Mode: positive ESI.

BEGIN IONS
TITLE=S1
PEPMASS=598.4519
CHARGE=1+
57.070 34 C4H9+
67.055 28 C5H7+
71.086 37 C5H11+
73.029 100 C3H5O2+
81.070 49 C6H9+
89.060 73 C4H9O2+
93.070 28 C7H9+
95.086 47 C7H11+
107.086 26 C8H11+
109.101 34 C8H13+
121.101 36
133.086 43
163.112 37 C11H15O+
181.122 29 C11H17O2+
227.128 34 C12H19O4+
283.153 45 C15H23O5+
337.274 42
563.393 26
END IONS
Ion C30H64NO10+, likely [M+NH4]+ of C30H60O10; structure open. A better scan would help confirm this. (p = 0.87). It comes off at 340 s.
Chance of each structure for C30H60O10 [M+NH4]+: CCCCCCCCCCCCCC(=O)OCCOCCOCCOCCOCCOCCOCCOCCO, p=38%; something else, p=62%

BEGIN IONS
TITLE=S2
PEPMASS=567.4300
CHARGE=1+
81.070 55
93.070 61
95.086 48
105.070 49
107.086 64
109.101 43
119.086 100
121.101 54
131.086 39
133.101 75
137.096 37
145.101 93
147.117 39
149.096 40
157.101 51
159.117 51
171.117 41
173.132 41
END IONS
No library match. Ranked ion formulas (unconfirmed): C39H55N2O+ (100% of fragment height). Small ions: 173.132 C13H17+, 171.117 C13H15+, 159.117 C12H15+, 157.101 C12H13+, 131.086 C10H11+, 119.086 C9H11+, 109.101 C8H13+, 107.086 C8H11+, 105.070 C8H9+, 95.086 C7H11+, 93.070 C7H9+, 81.070 C6H9+. It comes off at 363 s.

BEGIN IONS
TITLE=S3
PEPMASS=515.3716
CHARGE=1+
57.070 4 C4H9+
67.055 3 C5H7+
69.070 3 C5H9+
71.086 4 C5H11+
81.070 7 C6H9+
83.086 3 C6H11+
93.070 3 C7H9+
95.086 7 C7H11+
97.101 4 C7H13+
107.086 3 C8H11+
109.101 5 C8H13+
121.101 3
155.010 3
195.099 3
341.305 4 C21H41O3+
342.309 15
343.311 5
515.372 100 precursor
END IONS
Tentative composition C32H51O5+. A better scan would help confirm this. (p = 0.75). It comes off at 328 s.

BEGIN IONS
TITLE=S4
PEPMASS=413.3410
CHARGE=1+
69.070 15 C5H9+
81.070 20 C6H9+
83.086 11 C6H11+
95.086 21 C7H11+
97.065 8 C6H9O+
109.101 19 C8H13+
119.086 8 C9H11+
121.101 10
123.117 10 C9H15+
141.091 8 C8H13O2+
150.068 10
151.075 100 C9H11O2+
165.091 14 C10H13O2+
177.091 15 C11H13O2+
191.107 30 C12H15O2+
205.122 15 C13H17O2+
395.331 9 C28H43O+ (loss of H2O)
413.342 18 precursor
END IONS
Tentative composition C28H45O2+. Class: Prenol lipids. (p = 0.83). It comes off at 350 s.

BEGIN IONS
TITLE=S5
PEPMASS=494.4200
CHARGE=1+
69.070 56 C5H9+
81.070 96 C6H9+
83.086 28 C6H11+
93.070 54 C7H9+
95.086 93 C7H11+
105.070 31 C8H9+
107.086 69 C8H11+
109.101 100 C8H13+
119.085 41 C9H11+
121.101 60
123.117 40 C9H15+
125.096 47
127.112 54 C8H15O+
133.101 49
135.117 60
147.117 50
149.133 56 C11H17+
161.133 28 C12H17+
END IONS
Tentative composition C30H56NO4+. (p = 0.64). It comes off at 342 s.
Chance of each structure for C30H52O4 [M+NH4]+: CC(C)=CCCC(C)=CCCC(C)=CCCC(O)C1(C)CCC(C2(C)CCC(C(C)(C)O)O2)O1, p=7%; CC(C)=CCCC(C)=CCCC(C)(O)C1CCC(C2(C)CCC(C(C)(O)CCC=C(C)C)O2)O1, p=7%; something else, p=86%

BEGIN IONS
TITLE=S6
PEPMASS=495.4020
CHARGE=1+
57.070 29 C4H9+
69.070 28 C5H9+
81.070 100 C6H9+
93.070 41 C7H9+
95.049 41 C6H7O+
95.086 43 C7H11+
97.065 42 C6H9O+
107.086 32 C8H11+
109.101 34 C8H13+
111.080 43 C7H11O+
119.086 40 C9H11+
121.101 46
135.116 38
139.075 50 C8H11O2+
145.101 84
163.112 73 C11H15O+
181.122 54 C11H17O2+
221.154 58 C14H21O2+
END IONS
Tentative composition C30H55O5+. A better scan would help confirm this. (p = 0.83). It comes off at 366 s.

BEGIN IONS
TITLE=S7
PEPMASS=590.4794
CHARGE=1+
67.055 54 C5H7+
69.070 30 C5H9+
81.070 92 C6H9+
83.086 32 C6H11+
93.070 49 C7H9+
95.086 100 C7H11+
97.101 30 C7H13+
105.070 32 C8H9+
107.086 51 C8H11+
109.101 57 C8H13+
119.085 39 C9H11+
121.101 46
125.096 35
131.085 30 C10H11+
133.101 46
135.117 38
145.101 34
147.117 35
END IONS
Tentative composition C36H64NO5+. (p = 0.54). It comes off at 353 s.

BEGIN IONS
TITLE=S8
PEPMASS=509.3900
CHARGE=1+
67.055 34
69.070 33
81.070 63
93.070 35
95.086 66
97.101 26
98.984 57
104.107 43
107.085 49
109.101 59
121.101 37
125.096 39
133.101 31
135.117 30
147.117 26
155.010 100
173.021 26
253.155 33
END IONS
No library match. No formula scored well. Small ions: 109.101 C8H13+, 107.085 C8H11+, 104.107 C5H14NO+, 97.101 C7H13+, 95.086 C7H11+, 93.070 C7H9+, 81.070 C6H9+, 69.070 C5H9+, 67.055 C5H7+. Commonly read as 104.107 (choline), though other structures fit. It comes off at 330 s.

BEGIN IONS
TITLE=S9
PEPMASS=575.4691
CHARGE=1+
67.055 60 C5H7+
69.070 39 C5H9+
71.086 31 C5H11+
81.070 100 C6H9+
83.086 37 C6H11+
93.070 43 C7H9+
95.086 96 C7H11+
97.101 45 C7H13+
105.070 28 C8H9+
107.085 46 C8H11+
109.101 61 C8H13+
119.086 42 C9H11+
121.101 47
123.117 31 C9H15+
125.096 35
133.101 30
135.117 35
557.457 54 C36H61O4+ (loss of H2O)
END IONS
Tentative composition C36H63O5+. It comes off at 362 s.

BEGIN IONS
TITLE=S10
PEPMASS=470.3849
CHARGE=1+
69.070 12 C5H9+
81.070 20 C6H9+
83.086 11 C6H11+
93.070 17 C7H9+
95.049 100 C6H7O+
95.086 25 C7H11+
107.085 16 C8H11+
109.101 18 C8H13+
111.080 62 C7H11O+
113.060 14 C6H9O2+
121.101 15
133.101 14
135.080 18 C9H11O+
147.117 11
153.091 63 C9H13O2+
161.133 19 C12H17+
191.179 13 C14H23+
192.048 19
END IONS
Tentative composition C27H52NO5+. This ion alone may not settle the call. (p = 0.84). It comes off at 352 s.

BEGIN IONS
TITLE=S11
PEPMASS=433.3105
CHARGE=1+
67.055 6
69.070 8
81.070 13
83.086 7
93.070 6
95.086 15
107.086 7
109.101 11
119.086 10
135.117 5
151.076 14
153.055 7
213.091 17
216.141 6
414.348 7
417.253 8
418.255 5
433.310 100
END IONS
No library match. Ranked ion formulas (unconfirmed): C30H41O2+ (77% of fragment height). Small ions: 119.086 C9H11+, 109.101 C8H13+, 107.086 C8H11+, 95.086 C7H11+, 93.070 C7H9+, 83.086 C6H11+, 81.070 C6H9+, 69.070 C5H9+, 67.055 C5H7+. It comes off at 348 s.

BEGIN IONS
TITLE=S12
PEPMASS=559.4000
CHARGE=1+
67.055 17 C5H7+
69.070 14 C5H9+
81.070 32 C6H9+
93.070 19 C7H9+
95.086 28 C7H11+
97.101 17 C7H13+
107.086 24 C8H11+
109.101 26 C8H13+
119.086 13 C9H11+
121.101 23
125.096 16
133.101 15
135.117 18
163.112 13 C11H15O+
227.128 24 C12H19O4+
261.146 68 C14H22NaO3+
283.154 15 C15H23O5+
559.398 100 precursor
END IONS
Tentative composition C32H56NaO6+. (p = 0.74). It comes off at 337 s.

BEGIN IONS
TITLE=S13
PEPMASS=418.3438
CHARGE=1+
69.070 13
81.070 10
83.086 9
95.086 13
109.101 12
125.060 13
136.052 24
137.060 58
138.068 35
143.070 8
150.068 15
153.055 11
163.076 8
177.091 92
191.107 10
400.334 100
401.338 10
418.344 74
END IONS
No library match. Ranked ion formulas (unconfirmed): C23H49NO3P+ (96% of fragment height); C25H44N3O2+ (93% of fragment height). The first would be C23H48NO3P as [M+H]+. If C23H49NO3P+: assigned ions: 109.101 C8H13+, 95.086 C7H11+, 83.086 C6H11+, 81.070 C6H9+, 69.070 C5H9+. Losses from the precursor: H2O to 400.334. It comes off at 347 s.

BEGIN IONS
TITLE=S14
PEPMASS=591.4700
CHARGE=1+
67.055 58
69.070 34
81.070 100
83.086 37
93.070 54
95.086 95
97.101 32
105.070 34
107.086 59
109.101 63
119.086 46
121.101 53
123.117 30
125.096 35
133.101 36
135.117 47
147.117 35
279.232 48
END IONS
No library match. No formula scored well. Small ions: 123.117 C9H15+, 119.086 C9H11+, 109.101 C8H13+, 107.086 C8H11+, 105.070 C8H9+, 97.101 C7H13+, 95.086 C7H11+, 93.070 C7H9+, 83.086 C6H11+, 81.070 C6H9+, 69.070 C5H9+, 67.055 C5H7+. It comes off at 347 s.

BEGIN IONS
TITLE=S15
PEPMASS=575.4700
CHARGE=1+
67.055 57 C5H7+
69.070 57 C5H9+
81.070 100 C6H9+
83.086 20 C6H11+
93.070 33 C7H9+
95.086 96 C7H11+
97.101 18 C7H13+
107.086 27 C8H11+
109.101 49 C8H13+
119.086 22 C9H11+
121.101 30
123.117 30 C9H15+
135.117 22
137.132 20 C10H17+
139.112 39 C9H15O+
147.117 20
173.132 17 C13H17+
279.232 35 C18H31O2+
END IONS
Tentative composition C36H63O5+. It comes off at 340 s.

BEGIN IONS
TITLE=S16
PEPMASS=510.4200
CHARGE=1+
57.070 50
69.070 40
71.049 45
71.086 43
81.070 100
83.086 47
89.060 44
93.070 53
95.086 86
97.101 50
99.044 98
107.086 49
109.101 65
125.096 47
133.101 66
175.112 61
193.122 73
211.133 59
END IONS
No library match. No formula scored well. Small ions: 109.101 C8H13+, 107.086 C8H11+, 97.101 C7H13+, 95.086 C7H11+, 93.070 C7H9+, 89.060 C4H9O2+, 83.086 C6H11+, 81.070 C6H9+, 71.086 C5H11+, 69.070 C5H9+, 57.070 C4H9+. Commonly read as 89.060 (polyethylene glycol unit), though other structures fit. It comes off at 358 s.

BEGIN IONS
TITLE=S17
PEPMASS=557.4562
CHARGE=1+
67.055 35 C5H7+
69.070 36 C5H9+
81.070 71 C6H9+
83.086 26 C6H11+
87.044 58 C4H7O2+
93.070 31 C7H9+
95.049 25 C6H7O+
95.086 73 C7H11+
105.070 29 C8H9+
107.085 33 C8H11+
109.101 43 C8H13+
111.080 89 C7H11O+
119.086 40 C9H11+
121.101 34
133.101 31
135.117 26
145.101 24
557.458 100 precursor
END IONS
Tentative composition C36H61O4+. A better scan would help confirm this. (p = 0.69). It comes off at 358 s.

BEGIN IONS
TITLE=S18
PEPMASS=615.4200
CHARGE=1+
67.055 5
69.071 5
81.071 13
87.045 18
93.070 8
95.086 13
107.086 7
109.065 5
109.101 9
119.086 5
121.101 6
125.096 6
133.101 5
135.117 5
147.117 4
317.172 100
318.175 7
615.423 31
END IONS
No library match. No formula scored well. Small ions: 119.086 C9H11+, 109.101 C8H13+, 107.086 C8H11+, 95.086 C7H11+, 93.070 C7H9+, 87.045 C4H7O2+. It comes off at 342 s.

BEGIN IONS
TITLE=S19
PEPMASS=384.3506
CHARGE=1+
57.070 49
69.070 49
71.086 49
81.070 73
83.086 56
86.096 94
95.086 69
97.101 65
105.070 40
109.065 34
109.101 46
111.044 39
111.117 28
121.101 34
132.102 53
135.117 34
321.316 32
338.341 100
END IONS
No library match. No formula scored well. Small ions: 111.117 C8H15+, 109.101 C8H13+, 105.070 C8H9+, 97.101 C7H13+, 95.086 C7H11+, 86.096 C5H12N+, 83.086 C6H11+, 81.070 C6H9+, 71.086 C5H11+, 69.070 C5H9+, 57.070 C4H9+. Commonly read as 86.096 (leucine or isoleucine immonium), though other structures fit. It comes off at 349 s.

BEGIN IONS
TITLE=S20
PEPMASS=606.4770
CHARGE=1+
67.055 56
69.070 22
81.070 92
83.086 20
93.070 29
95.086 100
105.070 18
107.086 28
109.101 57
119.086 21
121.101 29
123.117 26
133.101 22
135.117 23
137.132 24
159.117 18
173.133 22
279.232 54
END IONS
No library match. No formula scored well. Small ions: 173.133 C13H17+, 159.117 C12H15+, 137.132 C10H17+, 123.117 C9H15+, 119.086 C9H11+, 109.101 C8H13+, 107.086 C8H11+, 105.070 C8H9+, 95.086 C7H11+, 93.070 C7H9+, 83.086 C6H11+, 81.070 C6H9+, 69.070 C5H9+, 67.055 C5H7+. It comes off at 341 s.

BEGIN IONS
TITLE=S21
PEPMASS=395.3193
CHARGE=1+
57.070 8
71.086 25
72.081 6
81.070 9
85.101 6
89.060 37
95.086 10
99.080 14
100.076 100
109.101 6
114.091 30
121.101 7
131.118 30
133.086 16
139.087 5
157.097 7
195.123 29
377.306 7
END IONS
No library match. No formula scored well. Small ions: 109.101 C8H13+, 95.086 C7H11+, 89.060 C4H9O2+, 85.101 C6H13+, 81.070 C6H9+, 72.081 C4H10N+, 71.086 C5H11+, 57.070 C4H9+. Commonly read as 89.060 (polyethylene glycol unit), though other structures fit. It comes off at 335 s.

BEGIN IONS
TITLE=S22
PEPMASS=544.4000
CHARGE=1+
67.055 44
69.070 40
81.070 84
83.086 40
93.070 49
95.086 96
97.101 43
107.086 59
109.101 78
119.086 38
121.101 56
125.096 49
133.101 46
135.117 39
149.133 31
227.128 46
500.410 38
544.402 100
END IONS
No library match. Ranked ion formulas (unconfirmed): C33H54NO5+ (96% of fragment height). If C33H54NO5+: assigned ions: 500.410 C32H54NO3+, 227.128 C12H19O4+, 149.133 C11H17+, 119.086 C9H11+, 109.101 C8H13+, 107.086 C8H11+, 97.101 C7H13+, 95.086 C7H11+, 93.070 C7H9+, 83.086 C6H11+, 81.070 C6H9+, 69.070 C5H9+, 67.055 C5H7+. Losses from the precursor: CO2 to 500.410. It comes off at 342 s.

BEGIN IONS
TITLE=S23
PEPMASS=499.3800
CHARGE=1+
69.070 8 C5H9+
81.070 15 C6H9+
83.086 7 C6H11+
87.044 11 C4H7O2+
93.070 8 C7H9+
95.086 16 C7H11+
97.101 7 C7H13+
98.984 7
99.044 12 C5H7O2+
107.086 8 C8H11+
109.101 11 C8H13+
121.101 9
123.080 7
133.101 9
135.117 7
155.010 11
211.133 6 C12H19O3+
499.377 100 precursor
END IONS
Tentative composition C32H51O4+. A better scan would help confirm this. (p = 0.67). It comes off at 335 s.

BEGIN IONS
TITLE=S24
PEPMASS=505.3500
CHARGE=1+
67.055 24 C5H7+
69.070 18 C5H9+
81.070 39 C6H9+
93.070 21 C7H9+
95.086 35 C7H11+
99.080 12 C6H11O+
107.086 23 C8H11+
109.101 29 C8H13+
119.086 15 C9H11+
121.101 19
123.117 11 C9H15+
125.096 13
133.101 18
135.117 13
147.117 13
149.133 11 C11H17+
233.115 39 C12H18NaO3+
505.353 100 precursor
END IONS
Tentative composition C28H50NaO6+. This ion alone may not settle the call. (p = 0.65). It comes off at 329 s.

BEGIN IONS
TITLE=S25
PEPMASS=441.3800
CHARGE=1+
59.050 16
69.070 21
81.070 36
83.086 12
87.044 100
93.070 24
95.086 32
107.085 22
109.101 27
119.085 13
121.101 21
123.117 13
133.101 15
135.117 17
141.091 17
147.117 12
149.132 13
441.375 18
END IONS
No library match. Ranked ion formulas (unconfirmed): C24H49N4O3+ (100% of fragment height). Small ions: 149.132 C11H17+, 123.117 C9H15+, 119.085 C9H11+, 109.101 C8H13+, 107.085 C8H11+, 95.086 C7H11+, 93.070 C7H9+, 87.044 C4H7O2+, 83.086 C6H11+, 81.070 C6H9+, 69.070 C5H9+, 59.050 C3H7O+. It comes off at 361 s.

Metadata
Sample origin: Homo sapiens
MS platform: Q Exactive
Method: C18 positive ESI, Q Exactive
Material: feces
Clinical group: healthy
Extract: ethanol-water (9:1)
Title: Amerindians UrbanizationGradient
